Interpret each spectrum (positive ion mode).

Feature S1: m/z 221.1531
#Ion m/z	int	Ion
57.0706	63	C4H9+
109.1015	35	C8H13+
111.0806	78	C7H11O+
121.0647	40	C8H9O+
126.0550	100
137.0958	40	C9H13O+ (C5H8O lost)
138.0547	95
144.0655	59
153.0908	33	C9H13O2+ (C5H8 lost)
165.0905	51	C10H13O2+ (C4H8 lost)
175.1481	53	C13H19+ (CH2O2 lost)
186.0756	38
193.1584	78	C13H21O+ (CO lost)
221.1529	69	precursor
Call: Tentative composition C14H21O2+. This spectrum alone may not be enough to confirm it. Elutes at 2.1 min.

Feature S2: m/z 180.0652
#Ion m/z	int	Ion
73.0290	10	C3H5O2+
106.0654	12	C7H8N+ (C2H2O3 lost)
108.0446	73	C6H6NO+ (C3H4O2 lost)
111.9685	21
129.9789	21
134.0599	39	C8H8NO+ (CH2O2 lost)
134.0960	20
145.0648	15
152.0705	100	C8H10NO2+ (CO lost)
157.9739	14
162.0758	14
162.0914	15
163.0748	41
180.0655	70	precursor
Call: Tentative composition C9H10NO3+. This spectrum alone may not be enough to confirm it. Elutes at 2.1 min.

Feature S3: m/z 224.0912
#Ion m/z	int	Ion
152.0705	6	C8H10NO2+ (C3H4O2 lost)
155.9745	13
156.9828	4
159.9690	7
161.0593	15	C10H9O2+ (CH5NO2 lost)
177.9562	11
178.0861	100	C10H12NO2+ (CH2O2 lost)
180.1016	22	C10H14NO2+ (CO2 lost)
181.0492	4	C9H9O4+ (C2H5N lost)
188.0914	6
200.9721	12
206.1019	12
207.0644	4
224.0913	97	precursor
Call: C11H14NO4+; most likely C11H13NO4 as [M+H]+. No structure assigned. Elutes at 2.1 min.
Candidates for C11H13NO4 [M+H]+, with the chance of each: CC1(C(=O)O)NCCc2cc(O)c(O)cc21 (23%); 3-(3,4-dihydroxyphenyl)-2-(ethylideneamino)propanoic acid, CC=NC(Cc1ccc(O)c(O)c1)C(=O)O (7%); CC1NC(C(=O)O)Cc2cc(O)c(O)cc21 (5%); none of these (65%)

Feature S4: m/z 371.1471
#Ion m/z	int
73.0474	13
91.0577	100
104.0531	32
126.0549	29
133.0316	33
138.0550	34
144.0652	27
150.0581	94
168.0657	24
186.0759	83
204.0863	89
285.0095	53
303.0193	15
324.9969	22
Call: Possibly a dimer of the ion at 186.0759. Low-mass fragments fit 168.0657 C8H10NO3+, 144.0652 C6H10NO3+, 138.0550 C7H8NO2+, 126.0549 C6H8NO2+. Candidate ion formulas, none certain: C13H27N2O8S+ 0.12. Elutes at 1.9 min.

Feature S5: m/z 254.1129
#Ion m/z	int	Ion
72.0813	8	C4H10N+
95.0858	4
100.0759	4
101.0599	8	C5H9O2+
109.0762	31	C6H9N2+
118.0863	45	C5H12NO2+
137.0456	57
142.0859	3
153.0656	100	C7H9N2O2+
202.9745	10
208.1026	5
220.9848	4
230.9693	4
254.1133	12	precursor
Call: Tentative composition C11H16N3O4+. Elutes at 1.9 min.

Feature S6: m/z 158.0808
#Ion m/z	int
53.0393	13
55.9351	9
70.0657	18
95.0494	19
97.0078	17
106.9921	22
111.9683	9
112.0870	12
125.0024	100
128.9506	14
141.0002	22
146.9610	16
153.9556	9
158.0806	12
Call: Ion formula C7H12NO3+; adduct and structure open. Some main peaks are unassigned, so the spectrum may be mixed. Elutes at 2.0 min.

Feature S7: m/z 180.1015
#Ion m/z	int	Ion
72.0813	21	C4H10N+
84.0813	8	C5H10N+ (C5H4O2 lost)
86.0968	18
108.0446	18	C6H6NO+ (C4H8O lost)
129.9789	7
134.0601	10	C8H8NO+ (C2H6O lost)
139.0384	7
145.0643	12	C10H9O+ (H2O + NH3 lost)
147.1124	11
152.0703	24	C8H10NO2+ (C2H4 lost)
157.0176	7
162.0754	9
163.0751	35	C10H11O2+ (NH3 lost)
180.1013	100	precursor
Call: C10H14NO2+; most likely C10H13NO2 as [M+H]+. No structure assigned. Elutes at 1.8 min.
Candidates for C10H13NO2 [M+H]+, with the chance of each: ADTN, NC1CCc2cc(O)c(O)cc2C1 (30%); Salsolinol, CC1NCCc2cc(O)c(O)cc21 (21%); 3-methyl-1,2,3,4-tetrahydroisoquinoline-6,8-diol, CC1Cc2cc(O)cc(O)c2CN1 (18%); none of these (31%)

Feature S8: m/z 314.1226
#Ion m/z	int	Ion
57.0342	7	C3H5O+
73.0289	22	C3H5O2+
97.0288	6	C5H5O2+
115.0390	6	C5H7O3+
119.0493	6	C8H7O+
123.0440	13	C7H7O2+
136.0756	56	C8H10NO+
147.0440	11	C9H7O2+
149.0054	39
165.0544	100	C9H9O3+
181.0315	27
182.0809	39	C9H12NO3+
250.0530	6
296.0746	30
Call: Tentative composition C14H20NO7+. This spectrum alone may not be enough to confirm it. Elutes at 1.8 min.
Candidates for C14H19NO7 [M+H]+, with the chance of each: O=C(O)C(Cc1ccc(O)cc1)NCC1(O)OCC(O)C1O (in silico) (6%); O=C(O)C(Cc1ccc(O)cc1)NCC(=O)C(O)C(O)CO (in silico) (4%); none of these (90%)

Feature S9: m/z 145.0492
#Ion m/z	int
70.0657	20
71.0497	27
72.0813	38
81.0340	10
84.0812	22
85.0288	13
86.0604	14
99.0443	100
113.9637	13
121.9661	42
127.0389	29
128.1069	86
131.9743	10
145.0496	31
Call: Precursor loses H2O to 127.0389, CH2O2 to 99.0443, C2H4O2 to 85.0288, C2H2O3 to 71.0497. Low-mass fragments fit 127.0389 C6H7O3+, 99.0443 C5H7O2+, 85.0288 C4H5O2+. Elutes at 1.8 min.

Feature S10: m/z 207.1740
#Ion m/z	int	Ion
69.0341	32	C4H5O+
83.0496	37	C5H7O+
85.0289	23
95.0857	38	C7H11+
98.0602	25
109.1013	22	C8H13+ (C6H10O lost)
111.0444	19
123.0805	23	C8H11O+ (C6H12 lost)
129.0545	17
144.0653	100
147.1172	19	C11H15+ (C3H8O lost)
184.9693	24
189.1634	32	C14H21+ (H2O lost)
207.1738	74	precursor
Call: Tentative composition C14H23O+. Elutes at 2.0 min.
Candidates for C14H22O [M+H]+, with the chance of each: 3,6,8,8-tetramethyl-1,2,3,3a,7,8a-hexahydroazulen-4-one, CC1=CC(=O)C2C(C)CCC2C(C)(C)C1 (5%); delta-Methylionone, CC(=O)C(C)=CC1=C(C)CCCC1(C)C (5%); 7,7-dimethyl-6-methylidenetricyclo[6.2.1.01,5]undecan-2-ol, C=C1C2CCC(O)C23CCC(C3)C1(C)C (4%); none of these (86%)

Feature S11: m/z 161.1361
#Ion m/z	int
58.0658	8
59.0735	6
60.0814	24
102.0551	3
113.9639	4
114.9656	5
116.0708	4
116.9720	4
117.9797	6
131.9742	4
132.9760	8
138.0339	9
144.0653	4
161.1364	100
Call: Tentative composition C8H18NO2+. The selected precursor is its M+1 isotope peak. Elutes at 2.1 min.

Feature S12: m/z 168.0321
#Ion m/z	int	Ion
87.0267	4
96.0447	4
98.0602	5
108.0117	3
126.0219	100	C2H8NO3S+ (C2H2O lost)
126.0548	17
138.0547	10
144.9972	12
150.9880	5
Call: [M+H]+ of C4H9NO4S; best candidate, uncertain: N-Acetyltaurine, CC(=O)NCCS(=O)(=O)O. Elutes at 2.0 min.
Candidates for C4H9NO4S [M+H]+, with the chance of each: N-Acetyltaurine, CC(=O)NCCS(=O)(=O)O (68%); none of these (32%)

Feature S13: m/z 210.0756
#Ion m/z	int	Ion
81.0340	8	C5H5O+
81.0704	15	C6H9+
84.0811	7
95.0496	7	C6H7O+
97.0285	20	C5H5O2+
112.0759	7	C6H10NO+ (C4H2O3 lost)
138.0549	7	C7H8NO2+ (C3H4O2 lost)
141.0001	13
144.0654	6	C6H10NO3+ (C4H2O lost)
150.0542	7	C8H8NO2+ (C2H4O2 lost)
152.0377	7
164.0700	77	C9H10NO2+ (CH2O2 lost)
164.1071	7
210.0758	100	precursor
Call: C10H12NO4+; most likely C10H11NO4 as [M+H]+. No structure assigned. Elutes at 2.0 min.

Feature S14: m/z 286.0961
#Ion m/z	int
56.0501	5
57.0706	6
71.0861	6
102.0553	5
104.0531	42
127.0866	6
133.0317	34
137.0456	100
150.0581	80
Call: Candidate ion formulas, none certain: C10H16N5O3S+ 0.67. The first would be C10H15N5O3S as [M+H]+. If C10H16N5O3S+: fragments: 150.0581 C5H12NO2S+, 137.0456 C5H5N4O+, 133.0317 C5H9O2S+, 127.0866 C6H11N2O+, 104.0531 C4H10NS+, 102.0553 C4H8NO2+, 71.0861 C5H11+, 57.0706 C4H9+, 56.0501 C3H6N+. Elutes at 1.9 min.

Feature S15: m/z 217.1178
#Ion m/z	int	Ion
70.0657	100	C4H8N+
74.0605	20	C3H8NO+
89.0599	7	C4H9O2+
101.0599	5	C5H9O2+
111.0441	21	C6H7O2+
116.0706	59	C5H10NO2+
129.0544	9	C6H9O3+ (C3H8N2O lost)
155.0722	33
173.0835	35
199.1109	5
Call: [M+H]+ of C9H16N2O4; a weak lead is prolylthreonine, CC(O)C(NC(=O)C1CCCN1)C(=O)O or something close to it. Class: Carboxylic acids and derivatives. Elutes at 2.1 min.
Candidates for C9H16N2O4 [M+H]+, with the chance of each: prolylthreonine, CC(O)C(NC(=O)C1CCCN1)C(=O)O (61%); none of these (39%)

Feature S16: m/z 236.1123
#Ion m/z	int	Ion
57.0706	15	C4H9+
84.0449	16	C4H6NO+
126.0549	40	C6H8NO2+
138.0548	13	C7H8NO2+ (C2H10O4 lost)
144.0653	46	C6H10NO3+ (C3H8O3 lost)
152.0702	26	C8H10NO2+ (CH8O4 lost)
159.0650	50	C7H11O4+ (C2H7NO2 lost)
162.0761	44	C6H12NO4+ (C3H6O2 lost)
174.0759	13	C7H12NO4+ (C2H6O2 lost)
179.1071	15
194.0961	26
200.0915	14	C9H14NO4+ (2 H2O lost)
218.1036	28
218.1380	100
Call: C9H18NO6+; most likely C9H17NO6 as [M+H]+. No structure assigned. Elutes at 2.0 min.
Candidates for C9H17NO6 [M+H]+, with the chance of each: CCC(=O)NC1C(O)OC(CO)C(O)C1O (22%); COC1C(O)C(CO)OC(O)C1NC(C)=O (4%); COCC1OC(O)C(NC(C)=O)C(O)C1O (3%); none of these (71%)

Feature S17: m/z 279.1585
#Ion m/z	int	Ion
57.0706	10	C4H9+
118.0861	3
130.0863	4
149.0232	100	C8H5O3+
216.1231	6
244.1174	7
262.1279	12
Call: C16H23O4+; most likely C16H22O4 as [M+H]+. No structure assigned. Class: Benzene and substituted derivatives. Elutes at 1.8 min.
Candidates for C16H22O4 [M+H]+, with the chance of each: Diisobutyl phthalate, CC(C)COC(=O)c1ccccc1C(=O)OCC(C)C (23%); Dibutyl phthalate, CCCCOC(=O)c1ccccc1C(=O)OCCCC (17%); Octyl hydrogen phthalate, CCCCCCCCOC(=O)c1ccccc1C(=O)O (6%); none of these (54%)

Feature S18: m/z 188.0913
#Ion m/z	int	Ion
72.0813	21	C4H10N+
84.0448	100	C4H6NO+
85.0289	13	C4H5O2+
100.0759	18	C5H10NO+ (C3H4O3 lost)
111.0442	18	C6H7O2+ (C2H7NO2 lost)
126.0550	33	C6H8NO2+ (C2H6O2 lost)
128.0705	61	C6H10NO2+ (C2H4O2 lost)
129.0547	13	C6H9O3+ (C2H5NO lost)
130.0862	13	C6H12NO2+ (C2H2O2 lost)
142.0861	26	C7H12NO2+ (CH2O2 lost)
170.0808	21	C8H12NO3+ (H2O lost)
170.1172	26
171.1490	13
188.0916	77	precursor
Call: Tentative composition C8H14NO4+. This spectrum alone may not be enough to confirm it. Elutes at 1.9 min.
Candidates for C8H15NO5 [M+H-H2O]+, with the chance of each: 3-acetamido-3,6-dideoxy-glucose, CC(=O)NC1C(O)C(C)OC(O)C1O (8%); 2-(Acetylamino)-2,6-Dideoxy-Alpha-Galactopyranose, CC(=O)NC1C(O)OC(C)C(O)C1O (7%); none of these (85%)

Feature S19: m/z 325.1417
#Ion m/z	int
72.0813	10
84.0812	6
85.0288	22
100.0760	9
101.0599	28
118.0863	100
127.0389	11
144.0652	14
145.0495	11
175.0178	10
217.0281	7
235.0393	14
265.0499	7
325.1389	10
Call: Low-mass fragments fit 145.0495 C6H9O4+, 144.0652 C6H10NO3+, 127.0389 C6H7O3+, 118.0863 C5H12NO2+, 101.0599 C5H9O2+, 100.0760 C5H10NO+, 85.0288 C4H5O2+, 84.0812 C5H10N+. Candidate ion formulas, none certain: C12H25N2O6S+ 0.18. Elutes at 1.8 min.

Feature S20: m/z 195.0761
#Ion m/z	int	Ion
58.0658	2	C3H8N+
81.0335	1	C5H5O+
84.0808	1
87.0445	2	C4H7O2+
89.0601	6
109.0285	1	C6H5O2+ (C3H6N2O lost)
109.0762	2	C6H9N2+ (C3H2O3 lost)
133.0852	1
135.0436	4	C8H7O2+ (CH4N2O lost)
138.0661	2
163.0382	2
167.0449	15	C7H7N2O3+ (C2H4 lost)
177.0540	2
195.0754	100	precursor
Call: Tentative composition C9H11N2O3+. Elutes at 1.8 min.

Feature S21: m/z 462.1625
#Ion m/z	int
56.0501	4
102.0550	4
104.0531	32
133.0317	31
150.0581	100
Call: Candidate ion formulas, none certain: C16H32NO12S+ 0.18. Elutes at 1.9 min.

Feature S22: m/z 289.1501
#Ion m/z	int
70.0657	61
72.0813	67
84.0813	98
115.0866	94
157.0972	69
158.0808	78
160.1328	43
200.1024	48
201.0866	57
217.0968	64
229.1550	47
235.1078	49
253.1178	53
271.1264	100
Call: Low-mass fragments fit 160.1328 C8H18NO2+, 158.0808 C7H12NO3+, 157.0972 C7H13N2O2+, 115.0866 C5H11N2O+. Elutes at 1.9 min.

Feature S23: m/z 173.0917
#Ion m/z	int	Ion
70.0657	100	C4H8N+
84.0448	16	C4H6NO+ (C3H7NO2 lost)
96.0447	17	C5H6NO+ (C2H7NO2 lost)
109.1014	23
114.0551	70	C5H8NO2+ (C2H5NO lost)
115.0390	13	C5H7O3+ (C2H6N2 lost)
116.0707	36	C5H10NO2+ (C2H3NO lost)
123.9454	20
128.0706	27	C6H10NO2+ (CH3NO lost)
128.9506	29
131.9298	16
146.9611	44
149.9402	58
173.0921	45	precursor
Call: C7H13N2O3+; most likely C7H12N2O3 as [M+H]+. No structure assigned. Elutes at 2.1 min.
Candidates for C7H12N2O3 [M+H]+, with the chance of each: Glycyl-L-proline, NCC(=O)N1CCCC1C(=O)O (11%); none of these (89%)

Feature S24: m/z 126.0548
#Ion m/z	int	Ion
53.0394	5	C4H5+ (C2H3NO2 lost)
55.0549	5	C4H7+ (C2HNO2 lost)
71.0497	4
80.0499	16	C5H6N+ (CH2O2 lost)
81.0339	13	C5H5O+ (CH3NO lost)
81.0703	5
84.0448	100	C4H6NO+ (C2H2O lost)
84.0814	5
84.9601	13
98.0603	13	C5H8NO+ (CO lost)
108.0116	45
108.0446	77	C6H6NO+ (H2O lost)
109.0285	28	C6H5O2+ (NH3 lost)
126.0550	66	precursor
Call: C6H8NO2+; most likely C6H7NO2 as [M+H]+. No structure assigned. Elutes at 2.0 min.
Candidates for C6H7NO2 [M+H]+, with the chance of each: 4-Aminocatechol, Nc1ccc(O)c(O)c1 (6%); 3-aminobenzene-1,2-diol, Nc1cccc(O)c1O (3%); 4-aminobenzene-1,3-diol, Nc1ccc(O)cc1O (3%); none of these (88%)

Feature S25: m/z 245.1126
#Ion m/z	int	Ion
70.0657	13	C4H8N+
72.0814	6	C4H10N+
84.0449	11	C4H6NO+
84.0812	8	C5H10N+
113.0347	100	C4H5N2O2+
114.0663	7
115.0866	5	C5H11N2O+
116.0707	24	C5H10NO2+
134.0447	6	C4H8NO4+
158.0812	11	C7H12NO3+ (C3H5NO2 lost)
161.9670	11
175.1078	5	C7H15N2O3+ (C3H2O2 lost)
227.1022	18	C10H15N2O4+ (H2O lost)
245.1130	59	precursor
Call: [M+H]+ of C10H16N2O5; a weak lead is Glu-Pro, NC(CCC(=O)O)C(=O)N1CCCC1C(=O)O or something close to it. Class: Carboxylic acids and derivatives. Elutes at 2.0 min.
Candidates for C10H16N2O5 [M+H]+, with the chance of each: Glu-Pro, NC(CCC(=O)O)C(=O)N1CCCC1C(=O)O (35%); none of these (65%)

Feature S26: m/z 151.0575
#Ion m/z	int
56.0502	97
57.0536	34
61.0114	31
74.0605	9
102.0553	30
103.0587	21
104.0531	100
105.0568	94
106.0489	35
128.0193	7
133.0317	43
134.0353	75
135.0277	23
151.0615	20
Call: Low-mass fragments fit 74.0605 C3H8NO+. Elutes at 2.0 min.

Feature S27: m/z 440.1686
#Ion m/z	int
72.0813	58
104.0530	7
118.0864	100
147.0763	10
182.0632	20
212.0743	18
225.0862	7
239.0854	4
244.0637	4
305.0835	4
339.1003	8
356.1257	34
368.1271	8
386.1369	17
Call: Precursor loses 3 H2O to 386.1369. Low-mass fragments fit 147.0763 C5H11N2O3+, 118.0864 C5H12NO2+. Elutes at 1.8 min.

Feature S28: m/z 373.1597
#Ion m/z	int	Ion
72.0812	21	C4H10N+
90.0553	21	C3H8NO2+
91.0579	33
118.0862	38	C5H12NO2+
134.0599	54	C8H8NO+
138.0546	15	C7H8NO2+
144.0653	14	C6H10NO3+
152.0702	100	C8H10NO2+
184.0455	16	C4H10NO7+
186.0759	23	C8H12NO4+
202.0565	13	C4H12NO8+
204.0862	26	C8H14NO5+
240.9555	19
373.1598	20	precursor
Call: Tentative composition C16H25N2O8+. Elutes at 1.8 min.
Candidates, with the chance of each: COC(=O)c1ccccc1OC1OC(CO)C(O)C(O)C1NC(C)=O as [M+NH4]+ (6%); CC(=O)NC1C(OCc2c(CO)cnc(C)c2O)OC(CO)C(O)C1O as [M+H]+ (5%); CC(=O)NC1C(OCc2cnc(C)c(O)c2CO)OC(CO)C(O)C1O as [M+H]+ (4%); CC(=O)NC1C(OC(C)C(=Cc2cocn2)CO)OC(CO)C(O)C1O as [M+H]+ (in silico) (3%); none of these (82%)

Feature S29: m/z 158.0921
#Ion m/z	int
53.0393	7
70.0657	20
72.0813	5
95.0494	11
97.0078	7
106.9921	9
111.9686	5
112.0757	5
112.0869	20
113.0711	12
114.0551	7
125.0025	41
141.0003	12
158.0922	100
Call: C6H12N3O2+; most likely C6H11N3O2 as [M+H]+. No structure assigned. Elutes at 1.9 min.

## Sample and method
Organism or sample type: Mus musculus
Treatment: high-fat diet
Title: The effect of Hyperoside in High-fat Fed mus on Metabolism
